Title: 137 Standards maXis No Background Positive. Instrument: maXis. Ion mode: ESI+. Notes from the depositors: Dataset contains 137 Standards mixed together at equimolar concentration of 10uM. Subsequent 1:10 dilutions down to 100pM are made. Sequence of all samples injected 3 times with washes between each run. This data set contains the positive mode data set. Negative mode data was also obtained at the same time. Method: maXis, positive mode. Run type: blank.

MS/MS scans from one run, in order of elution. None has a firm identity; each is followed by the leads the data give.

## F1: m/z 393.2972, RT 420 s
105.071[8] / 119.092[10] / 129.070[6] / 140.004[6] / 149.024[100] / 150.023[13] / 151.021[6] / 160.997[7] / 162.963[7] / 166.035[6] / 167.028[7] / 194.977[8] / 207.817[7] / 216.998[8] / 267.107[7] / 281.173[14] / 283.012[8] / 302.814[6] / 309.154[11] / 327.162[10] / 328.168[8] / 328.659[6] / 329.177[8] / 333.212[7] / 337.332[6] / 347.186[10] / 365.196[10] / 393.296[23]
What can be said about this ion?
Best ion formula, uncertain: C22H42NaO4+. This spectrum alone may not be enough to confirm it.

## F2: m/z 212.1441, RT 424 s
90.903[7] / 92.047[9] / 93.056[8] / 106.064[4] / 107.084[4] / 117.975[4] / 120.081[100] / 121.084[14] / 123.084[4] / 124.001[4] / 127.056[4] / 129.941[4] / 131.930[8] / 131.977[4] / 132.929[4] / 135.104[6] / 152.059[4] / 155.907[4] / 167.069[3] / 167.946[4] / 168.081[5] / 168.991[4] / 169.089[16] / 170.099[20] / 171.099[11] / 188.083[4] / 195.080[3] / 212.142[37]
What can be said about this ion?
Main product ions: 168.081 C12H10N+, 120.081 C8H10N+. C15H18N+; most likely C15H17N as [M+H]+. No structure assigned. Confidence 0.83.
Structure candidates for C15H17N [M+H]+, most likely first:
- N-phenyl-4-propan-2-ylaniline, CC(C)c1ccc(Nc2ccccc2)cc1, p=21%
- other, p=79%

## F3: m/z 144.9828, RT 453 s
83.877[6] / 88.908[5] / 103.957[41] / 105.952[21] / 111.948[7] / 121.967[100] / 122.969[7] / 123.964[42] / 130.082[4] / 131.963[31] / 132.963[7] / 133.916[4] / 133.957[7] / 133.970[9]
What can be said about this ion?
Likely inorganic or metal-containing ion. Confidence 0.80.

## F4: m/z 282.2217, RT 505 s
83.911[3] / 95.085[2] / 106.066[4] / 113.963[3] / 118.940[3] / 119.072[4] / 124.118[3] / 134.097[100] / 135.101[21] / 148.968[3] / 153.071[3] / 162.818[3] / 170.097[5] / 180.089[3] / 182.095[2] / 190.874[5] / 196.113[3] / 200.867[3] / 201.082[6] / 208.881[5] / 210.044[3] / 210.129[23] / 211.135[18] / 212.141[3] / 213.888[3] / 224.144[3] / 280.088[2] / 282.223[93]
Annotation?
Fragments: 210.129 C15H16N+, 134.097 C9H12N+. Tentatively N-phenyl-4-(2,4,4-trimethylpentan-2-yl)aniline, CC(C)(C)CC(C)(C)c1ccc(Nc2ccccc2)cc1 (C20H27N, [M+H]+). Class: Benzene and substituted derivatives. Confidence 0.53.
Structure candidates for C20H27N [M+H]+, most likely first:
- N-phenyl-4-(2,4,4-trimethylpentan-2-yl)aniline, CC(C)(C)CC(C)(C)c1ccc(Nc2ccccc2)cc1, p=53%
- DBDPA, CC(C)(C)c1ccc(Nc2ccc(C(C)(C)C)cc2)cc1, p=10%
- 4-(2-methylheptan-2-yl)-N-phenylaniline, CCCCCC(C)(C)c1ccc(Nc2ccccc2)cc1, p=6%
- other, p=31%

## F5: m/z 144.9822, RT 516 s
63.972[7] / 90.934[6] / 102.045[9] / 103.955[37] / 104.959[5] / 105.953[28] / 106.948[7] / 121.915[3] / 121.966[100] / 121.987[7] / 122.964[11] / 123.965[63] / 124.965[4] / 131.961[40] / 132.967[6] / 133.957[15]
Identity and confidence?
Likely inorganic or metal-containing ion. Confidence 0.80.

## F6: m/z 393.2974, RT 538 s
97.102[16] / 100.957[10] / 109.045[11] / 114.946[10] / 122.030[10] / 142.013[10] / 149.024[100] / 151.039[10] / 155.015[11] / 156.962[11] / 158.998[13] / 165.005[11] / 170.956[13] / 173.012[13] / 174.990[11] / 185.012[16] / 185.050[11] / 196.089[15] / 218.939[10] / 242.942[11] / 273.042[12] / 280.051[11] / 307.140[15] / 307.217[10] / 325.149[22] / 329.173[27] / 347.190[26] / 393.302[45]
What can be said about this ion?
Best ion formula, uncertain: C24H41O4+. This scan alone may not settle the call. Much of the strong signal is not assigned to this ion.

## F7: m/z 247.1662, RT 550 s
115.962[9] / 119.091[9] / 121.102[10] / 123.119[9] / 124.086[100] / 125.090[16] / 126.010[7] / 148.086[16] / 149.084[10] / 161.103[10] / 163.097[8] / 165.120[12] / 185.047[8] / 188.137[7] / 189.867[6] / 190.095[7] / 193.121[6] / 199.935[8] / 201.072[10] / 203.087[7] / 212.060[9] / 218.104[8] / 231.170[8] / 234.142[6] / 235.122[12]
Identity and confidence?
Best ion formula, uncertain: C12H19N6+. This scan alone may not settle the call. Confidence 0.84.

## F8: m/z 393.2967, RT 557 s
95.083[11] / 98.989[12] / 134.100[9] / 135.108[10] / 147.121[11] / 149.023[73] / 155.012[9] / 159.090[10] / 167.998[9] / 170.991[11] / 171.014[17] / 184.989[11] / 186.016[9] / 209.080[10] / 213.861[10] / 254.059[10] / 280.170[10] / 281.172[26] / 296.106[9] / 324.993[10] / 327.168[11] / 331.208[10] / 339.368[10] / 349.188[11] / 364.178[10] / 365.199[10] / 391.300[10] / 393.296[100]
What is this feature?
Best ion formula, uncertain: C22H42NaO4+. This spectrum alone may not be enough to confirm it.

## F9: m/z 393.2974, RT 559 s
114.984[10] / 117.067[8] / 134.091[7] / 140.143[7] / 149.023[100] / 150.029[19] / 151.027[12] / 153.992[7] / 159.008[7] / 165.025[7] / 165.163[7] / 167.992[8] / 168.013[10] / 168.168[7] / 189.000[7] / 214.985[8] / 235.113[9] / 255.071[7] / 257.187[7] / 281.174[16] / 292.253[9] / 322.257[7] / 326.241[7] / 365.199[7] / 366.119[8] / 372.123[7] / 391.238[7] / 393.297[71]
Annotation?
Best ion formula, uncertain: C22H42NaO4+. This spectrum alone may not be enough to confirm it.

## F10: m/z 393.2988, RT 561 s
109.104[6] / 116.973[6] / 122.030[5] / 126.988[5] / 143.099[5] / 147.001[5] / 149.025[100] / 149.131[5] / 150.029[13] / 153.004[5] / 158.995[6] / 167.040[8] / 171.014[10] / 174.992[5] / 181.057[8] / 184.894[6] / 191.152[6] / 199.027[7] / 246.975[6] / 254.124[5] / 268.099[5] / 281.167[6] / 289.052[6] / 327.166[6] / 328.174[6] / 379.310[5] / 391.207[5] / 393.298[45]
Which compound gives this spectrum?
Best ion formula, uncertain: C24H41O4+.

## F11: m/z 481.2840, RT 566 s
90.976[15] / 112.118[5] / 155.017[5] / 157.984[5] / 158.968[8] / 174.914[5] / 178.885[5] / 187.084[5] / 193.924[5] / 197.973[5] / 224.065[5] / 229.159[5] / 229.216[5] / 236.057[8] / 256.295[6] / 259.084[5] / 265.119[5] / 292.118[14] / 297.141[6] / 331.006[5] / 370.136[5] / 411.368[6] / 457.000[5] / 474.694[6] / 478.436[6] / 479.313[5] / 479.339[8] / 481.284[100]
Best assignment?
Best ion formula, uncertain: C28H43NaO3P+. This ion alone may not settle the call.

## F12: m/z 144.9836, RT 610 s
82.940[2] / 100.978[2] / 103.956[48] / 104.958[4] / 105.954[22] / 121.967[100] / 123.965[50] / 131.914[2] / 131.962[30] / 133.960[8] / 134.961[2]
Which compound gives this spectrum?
Likely inorganic or metal-containing ion. Confidence 0.80.

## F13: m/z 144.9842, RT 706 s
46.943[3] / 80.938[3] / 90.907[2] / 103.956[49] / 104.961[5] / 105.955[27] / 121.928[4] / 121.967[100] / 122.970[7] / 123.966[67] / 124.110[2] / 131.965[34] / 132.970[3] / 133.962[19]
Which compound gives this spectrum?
Likely inorganic or metal-containing ion. Confidence 0.80.

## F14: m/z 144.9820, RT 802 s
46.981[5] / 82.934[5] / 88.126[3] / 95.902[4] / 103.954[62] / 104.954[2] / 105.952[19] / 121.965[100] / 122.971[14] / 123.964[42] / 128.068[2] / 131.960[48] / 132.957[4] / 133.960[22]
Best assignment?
Likely inorganic or metal-containing ion. Confidence 0.80.

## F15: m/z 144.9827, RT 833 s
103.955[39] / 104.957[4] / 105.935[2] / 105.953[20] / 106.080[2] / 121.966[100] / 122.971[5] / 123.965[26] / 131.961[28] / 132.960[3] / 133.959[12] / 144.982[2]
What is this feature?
Likely inorganic or metal-containing ion. Confidence 0.80.

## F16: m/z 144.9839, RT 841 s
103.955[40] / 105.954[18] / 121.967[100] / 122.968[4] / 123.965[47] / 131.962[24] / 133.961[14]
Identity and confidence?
Likely inorganic or metal-containing ion. Confidence 0.80.
